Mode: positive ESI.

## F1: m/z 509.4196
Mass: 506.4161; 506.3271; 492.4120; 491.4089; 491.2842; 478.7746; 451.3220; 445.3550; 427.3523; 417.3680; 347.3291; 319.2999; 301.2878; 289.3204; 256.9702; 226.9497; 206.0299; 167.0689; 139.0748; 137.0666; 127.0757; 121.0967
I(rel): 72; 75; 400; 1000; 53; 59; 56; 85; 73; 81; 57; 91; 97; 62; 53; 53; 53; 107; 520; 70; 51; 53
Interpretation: Best ion formula, uncertain: C31H57O5+. It comes off at 11.6 min.
Fragment ions: m/z 127.0757 C7H11O2+ | m/z 139.0748 C8H11O2+ | m/z 167.0689 C9H11O3+ | m/z 301.2878 C22H37+ | m/z 347.3291 C24H43O+ | m/z 491.4089 C31H55O4+

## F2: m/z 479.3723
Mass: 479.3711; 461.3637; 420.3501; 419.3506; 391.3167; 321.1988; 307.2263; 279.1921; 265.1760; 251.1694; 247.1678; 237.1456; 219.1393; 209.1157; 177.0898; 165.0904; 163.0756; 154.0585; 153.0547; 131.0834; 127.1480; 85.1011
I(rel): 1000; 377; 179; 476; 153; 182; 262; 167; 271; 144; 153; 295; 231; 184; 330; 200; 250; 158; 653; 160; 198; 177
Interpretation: The ion is C29H51O5+. It comes off at 11.6 min.

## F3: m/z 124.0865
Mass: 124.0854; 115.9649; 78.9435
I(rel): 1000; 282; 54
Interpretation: The ion is C6H10N3+. A better scan would help confirm this. It comes off at 11.6 min.

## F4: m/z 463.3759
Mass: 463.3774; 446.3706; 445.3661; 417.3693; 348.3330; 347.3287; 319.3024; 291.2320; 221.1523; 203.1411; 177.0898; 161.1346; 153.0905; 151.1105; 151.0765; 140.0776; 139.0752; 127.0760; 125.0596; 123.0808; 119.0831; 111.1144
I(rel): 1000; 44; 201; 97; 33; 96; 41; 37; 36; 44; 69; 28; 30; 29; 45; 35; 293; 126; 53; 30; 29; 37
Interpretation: Ion C29H51O4+, likely [M+H]+ of C29H50O4; structure open. It comes off at 11.6 min.
Possible structures for C29H50O4 [M+H]+ (probability): Alpha-Tocospiro A, CC(=O)C1(O)C(C)=C(C)C(=O)C12CCC(C)(CCCC(C)CCCC(C)CCCC(C)C)O2, p=0.15 | CC(=O)C12OC(C)(CCCC(C)CCCC(C)CCCC(C)C)CCC1(O)C(=O)C(C)=C2C, p=0.09 | CC1=C(CCC(C)(O)CCCC(C)CCCC(C)CCCC(C)C)C(=O)C2(C)OC2(C)C1=O, p=0.05 | CC1=C(C)C(=O)C2(C)OC(C)(CCCC(C)CCCC(C)CCCC(C)C)CCC2(O)C1=O, p=0.04 | CC1=C(C)C(=O)C2(CCC(C)(O)CCCC(C)CCCC(C)CCCC(C)C)OC2(C)C1=O, p=0.04 | something else, p=0.63
Fragment ions: m/z 123.0808 C8H11O+ | m/z 125.0596 C7H9O2+ | m/z 139.0752 C8H11O2+ | m/z 151.1105 C10H15O+ | m/z 153.0905 C9H13O2+ | m/z 177.0898 C11H13O2+ | m/z 203.1411 C14H19O+ | m/z 221.1523 C14H21O2+ | m/z 291.2320 C19H31O2+ | m/z 347.3287 C24H43O+ | m/z 417.3693 C28H49O2+ | m/z 445.3661 C29H49O3+ | m/z 463.3774 C29H51O4+ precursor

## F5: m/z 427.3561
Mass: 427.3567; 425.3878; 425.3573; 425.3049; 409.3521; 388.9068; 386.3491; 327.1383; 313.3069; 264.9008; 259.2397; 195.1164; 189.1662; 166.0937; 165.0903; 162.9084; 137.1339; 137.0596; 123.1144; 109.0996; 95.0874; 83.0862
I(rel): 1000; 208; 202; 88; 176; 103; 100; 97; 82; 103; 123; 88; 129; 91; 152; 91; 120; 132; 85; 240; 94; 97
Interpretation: Best ion formula, uncertain: C29H47O2+. It comes off at 11.7 min.

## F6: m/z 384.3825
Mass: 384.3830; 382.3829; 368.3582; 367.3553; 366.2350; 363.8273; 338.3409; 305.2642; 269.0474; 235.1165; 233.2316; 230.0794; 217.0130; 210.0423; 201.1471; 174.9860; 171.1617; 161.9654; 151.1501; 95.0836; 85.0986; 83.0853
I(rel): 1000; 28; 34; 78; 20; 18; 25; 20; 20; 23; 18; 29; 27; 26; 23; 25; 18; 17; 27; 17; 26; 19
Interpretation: The ion is C24H50NO2+. It comes off at 11.7 min.

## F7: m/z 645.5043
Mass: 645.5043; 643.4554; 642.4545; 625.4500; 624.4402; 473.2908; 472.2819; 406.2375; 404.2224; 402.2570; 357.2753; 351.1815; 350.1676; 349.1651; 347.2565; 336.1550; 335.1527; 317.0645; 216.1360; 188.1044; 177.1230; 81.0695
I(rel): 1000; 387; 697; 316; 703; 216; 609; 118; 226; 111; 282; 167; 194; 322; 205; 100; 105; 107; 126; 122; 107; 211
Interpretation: Best ion formula, uncertain: C38H70NaO6+. A better scan would help confirm this. Some main peaks are unassigned, so the spectrum may be mixed. It comes off at 11.7 min.

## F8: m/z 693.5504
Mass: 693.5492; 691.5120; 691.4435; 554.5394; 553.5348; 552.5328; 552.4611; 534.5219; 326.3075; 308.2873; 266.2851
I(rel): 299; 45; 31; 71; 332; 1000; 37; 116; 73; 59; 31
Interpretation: Probably PE-Cer 35:0;O3, C37H77N2O7P, as [M+H]+. It comes off at 11.7 min.
Fragment ions: m/z 534.5219 C35H68NO2+ | m/z 552.5328 C35H70NO3+ | m/z 693.5492 C37H78N2O7P+ precursor

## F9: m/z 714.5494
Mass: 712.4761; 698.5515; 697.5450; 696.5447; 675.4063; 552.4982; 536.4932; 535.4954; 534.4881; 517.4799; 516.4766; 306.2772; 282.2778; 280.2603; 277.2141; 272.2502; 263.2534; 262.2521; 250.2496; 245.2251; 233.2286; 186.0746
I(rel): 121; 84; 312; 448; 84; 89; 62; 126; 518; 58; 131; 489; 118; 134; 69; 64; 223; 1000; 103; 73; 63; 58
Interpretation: A weak lead: HexCer 34:2;O3, C40H75NO9, [M+H]+. It comes off at 11.7 min.
Fragment ions: m/z 186.0746 C8H12NO4+ | m/z 245.2251 C18H29+ | m/z 262.2521 C18H32N+ | m/z 277.2141 C18H29O2+ | m/z 282.2778 C18H36NO+ | m/z 306.2772 C20H36NO+ | m/z 516.4766 C34H62NO2+ | m/z 534.4881 C34H64NO3+ | m/z 552.4982 C34H66NO4+ | m/z 697.5450 C40H75NO8+•

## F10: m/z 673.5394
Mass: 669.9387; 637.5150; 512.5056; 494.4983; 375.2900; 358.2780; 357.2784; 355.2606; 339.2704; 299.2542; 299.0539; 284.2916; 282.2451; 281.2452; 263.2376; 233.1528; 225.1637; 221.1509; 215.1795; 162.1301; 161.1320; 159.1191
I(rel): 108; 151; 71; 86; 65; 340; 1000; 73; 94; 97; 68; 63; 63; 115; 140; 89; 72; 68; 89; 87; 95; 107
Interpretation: [M+H]+ of C42H72O6; probably CCCCCCCCC=CCCCCCCCC(=O)OC1CCC2(C)C(C1)CC(O)C1C2CC(O)C2(C)C(C(C)CCC(=O)O)CCC12 or a near isomer. Class: Steroids and steroid derivatives. It comes off at 11.8 min.
Fragment ions: m/z 161.1320 C12H17+ | m/z 215.1795 C16H23+ | m/z 225.1637 C17H21+ | m/z 233.1528 C15H21O2+ | m/z 281.2452 C18H33O2+ | m/z 355.2606 C24H35O2+ | m/z 357.2784 C24H37O2+ | m/z 637.5150 C42H69O4+

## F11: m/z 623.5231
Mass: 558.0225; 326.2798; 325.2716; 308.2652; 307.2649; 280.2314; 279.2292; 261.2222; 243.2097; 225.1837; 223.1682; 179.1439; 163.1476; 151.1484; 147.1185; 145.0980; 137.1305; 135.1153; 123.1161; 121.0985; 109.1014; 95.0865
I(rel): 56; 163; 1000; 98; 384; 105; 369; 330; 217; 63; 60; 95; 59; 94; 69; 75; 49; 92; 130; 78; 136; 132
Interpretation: Ion C38H71O6+, likely [M+H]+ of C38H70O6; structure open. A better scan would help confirm this. It comes off at 11.8 min.
Possible structures for C38H70O6 [M+H]+ (probability): CCCCCCC(O)CC=CCCCCCCCC(=O)OCCOC(=O)CCCCCCCC=CCC(O)CCCCCC, p=0.30 | something else, p=0.70
Fragment ions: m/z 109.1014 C8H13+ | m/z 123.1161 C9H15+ | m/z 135.1153 C10H15+ | m/z 151.1484 C11H19+ | m/z 163.1476 C12H19+ | m/z 223.1682 C14H23O2+ | m/z 225.1837 C14H25O2+ | m/z 243.2097 C18H27+ | m/z 279.2292 C18H31O2+ | m/z 325.2716 C20H37O3+

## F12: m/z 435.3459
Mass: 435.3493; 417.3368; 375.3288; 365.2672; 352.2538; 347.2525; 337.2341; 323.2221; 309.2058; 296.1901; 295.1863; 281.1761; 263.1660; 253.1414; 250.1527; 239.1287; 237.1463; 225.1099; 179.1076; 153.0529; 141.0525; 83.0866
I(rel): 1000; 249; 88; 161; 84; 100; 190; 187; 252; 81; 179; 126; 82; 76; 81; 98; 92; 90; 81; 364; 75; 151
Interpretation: Unknown. It comes off at 11.8 min.

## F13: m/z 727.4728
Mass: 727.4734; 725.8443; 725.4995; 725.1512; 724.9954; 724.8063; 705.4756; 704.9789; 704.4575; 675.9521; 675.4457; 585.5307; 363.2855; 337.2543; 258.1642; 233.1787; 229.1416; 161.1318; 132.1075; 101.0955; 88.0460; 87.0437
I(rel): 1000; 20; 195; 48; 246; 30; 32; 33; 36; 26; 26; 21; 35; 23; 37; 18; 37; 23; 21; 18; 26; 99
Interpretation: Small ions: 161.1318 C12H17+, 87.0437 C4H7O2+. It comes off at 11.8 min.

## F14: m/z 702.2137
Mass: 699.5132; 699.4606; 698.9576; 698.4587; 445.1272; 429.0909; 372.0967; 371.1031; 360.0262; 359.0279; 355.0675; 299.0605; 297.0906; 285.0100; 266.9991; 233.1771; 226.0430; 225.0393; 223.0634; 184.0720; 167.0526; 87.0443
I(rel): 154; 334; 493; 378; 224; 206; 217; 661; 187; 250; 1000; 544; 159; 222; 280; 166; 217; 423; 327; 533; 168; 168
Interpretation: Reads as siloxane background ion. A better scan would help confirm this. It comes off at 11.9 min.

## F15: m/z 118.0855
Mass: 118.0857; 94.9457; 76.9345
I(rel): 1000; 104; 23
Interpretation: Best ion formula, uncertain: C5H12NO2+. It comes off at 12.0 min.

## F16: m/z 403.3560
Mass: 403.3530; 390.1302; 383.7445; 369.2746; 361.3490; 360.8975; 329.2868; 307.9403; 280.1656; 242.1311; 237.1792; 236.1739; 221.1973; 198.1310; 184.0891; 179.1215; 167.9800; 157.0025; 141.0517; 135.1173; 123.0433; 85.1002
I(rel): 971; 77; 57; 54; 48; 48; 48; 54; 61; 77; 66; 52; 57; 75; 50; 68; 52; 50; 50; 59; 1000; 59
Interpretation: Best ion formula, uncertain: C27H47O2+. It comes off at 12.0 min.
Possible structures for C27H46O2 [M+H]+ (probability): icosyl benzoate, CCCCCCCCCCCCCCCCCCCCOC(=O)c1ccccc1, p=0.19 | 2-octyldodecyl benzoate, CCCCCCCCCCC(CCCCCCCC)COC(=O)c1ccccc1, p=0.06 | something else, p=0.75
Fragment ions: m/z 85.1002 C6H13+ | m/z 123.0433 C7H7O2+ | m/z 403.3530 C27H47O2+ precursor

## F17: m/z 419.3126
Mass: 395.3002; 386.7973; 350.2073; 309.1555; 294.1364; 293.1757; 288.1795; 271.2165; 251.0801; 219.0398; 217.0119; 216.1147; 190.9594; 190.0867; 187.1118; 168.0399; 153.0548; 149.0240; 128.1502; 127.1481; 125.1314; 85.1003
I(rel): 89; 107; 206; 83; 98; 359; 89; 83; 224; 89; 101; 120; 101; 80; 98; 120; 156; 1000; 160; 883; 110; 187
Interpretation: The ion is C26H43O4+. A better scan would help confirm this. It comes off at 12.0 min.

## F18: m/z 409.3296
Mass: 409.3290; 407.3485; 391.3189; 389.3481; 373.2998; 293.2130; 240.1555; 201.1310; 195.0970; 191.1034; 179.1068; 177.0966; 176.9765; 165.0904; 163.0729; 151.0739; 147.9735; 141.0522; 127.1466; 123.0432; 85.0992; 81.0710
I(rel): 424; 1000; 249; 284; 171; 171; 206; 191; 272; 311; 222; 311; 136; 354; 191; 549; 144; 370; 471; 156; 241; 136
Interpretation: Mass differences fit H2O to 391.3189. It comes off at 12.0 min.

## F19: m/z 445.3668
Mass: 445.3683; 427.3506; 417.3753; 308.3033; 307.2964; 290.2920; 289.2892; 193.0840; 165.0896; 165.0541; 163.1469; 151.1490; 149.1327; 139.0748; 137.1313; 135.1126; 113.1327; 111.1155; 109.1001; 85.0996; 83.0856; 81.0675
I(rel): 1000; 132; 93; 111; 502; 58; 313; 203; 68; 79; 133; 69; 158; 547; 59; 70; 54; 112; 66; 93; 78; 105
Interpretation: Ion C29H49O3+, likely [M+H]+ of C29H48O3; structure open. It comes off at 12.1 min.
Fragment ions: m/z 83.0856 C6H11+ | m/z 109.1001 C8H13+ | m/z 111.1155 C8H15+ | m/z 113.1327 C8H17+ | m/z 137.1313 C10H17+ | m/z 139.0748 C8H11O2+ | m/z 149.1327 C11H17+ | m/z 163.1469 C12H19+ | m/z 165.0541 C9H9O3+ | m/z 165.0896 C10H13O2+ | m/z 193.0840 C11H13O3+ | m/z 289.2892 C21H37+ | m/z 445.3683 C29H49O3+ precursor

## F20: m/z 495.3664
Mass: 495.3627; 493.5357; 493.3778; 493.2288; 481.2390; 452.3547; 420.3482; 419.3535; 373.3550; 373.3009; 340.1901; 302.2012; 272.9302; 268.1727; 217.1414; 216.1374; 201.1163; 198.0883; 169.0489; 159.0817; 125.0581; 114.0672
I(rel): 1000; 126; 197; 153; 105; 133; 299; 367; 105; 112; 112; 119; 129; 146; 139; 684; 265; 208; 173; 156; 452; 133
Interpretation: No confident match or formula. It comes off at 12.1 min.

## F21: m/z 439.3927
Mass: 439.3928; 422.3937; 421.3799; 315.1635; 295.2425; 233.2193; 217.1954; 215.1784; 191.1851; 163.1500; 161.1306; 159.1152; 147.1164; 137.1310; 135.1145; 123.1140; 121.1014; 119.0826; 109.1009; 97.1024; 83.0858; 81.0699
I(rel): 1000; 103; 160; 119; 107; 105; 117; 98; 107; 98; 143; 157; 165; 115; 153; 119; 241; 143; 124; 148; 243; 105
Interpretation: Best ion formula, uncertain: C31H51O+. It comes off at 12.1 min.

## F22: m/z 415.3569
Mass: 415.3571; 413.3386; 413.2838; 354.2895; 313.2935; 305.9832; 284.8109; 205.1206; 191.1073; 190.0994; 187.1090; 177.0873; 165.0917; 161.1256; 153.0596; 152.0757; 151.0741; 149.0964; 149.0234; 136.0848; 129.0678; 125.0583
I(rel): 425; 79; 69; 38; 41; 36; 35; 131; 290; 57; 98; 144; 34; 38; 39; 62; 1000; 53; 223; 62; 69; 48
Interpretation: Best ion formula, uncertain: C28H47O2+. A better scan would help confirm this. It comes off at 12.1 min.
Possible structures for C28H46O2 [M+H]+ (probability): CC(=CCCC1(C)CCc2cc(O)c(C)c(C)c2O1)CCCC(C)CCCC(C)C, p=0.05 | CC(C)=CCCC(C)CCCC(C)CCCC1(C)CCc2cc(O)c(C)c(C)c2O1, p=0.05 | CC(=CCCC(C)CCCC1(C)CCc2cc(O)c(C)c(C)c2O1)CCCC(C)C, p=0.04 | CC(=CCCC1(C)CCc2c(C)c(O)cc(C)c2O1)CCCC(C)CCCC(C)C, p=0.04 | CC(=CCCC(C)CCCC1(C)CCc2c(C)c(O)cc(C)c2O1)CCCC(C)C, p=0.04 | something else, p=0.78
Fragment ions: m/z 125.0583 C7H9O2+ | m/z 149.0964 C10H13O+ | m/z 151.0741 C9H11O2+ | m/z 205.1206 C13H17O2+ | m/z 415.3571 C28H47O2+ precursor

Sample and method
Species: Mus musculus
Instrument: maXis
Study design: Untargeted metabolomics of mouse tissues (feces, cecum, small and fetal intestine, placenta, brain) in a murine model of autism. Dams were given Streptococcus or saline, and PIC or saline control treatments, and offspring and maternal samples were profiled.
Treatment: control with PIC
Material: feces
Data set: CalTech murine model autism study
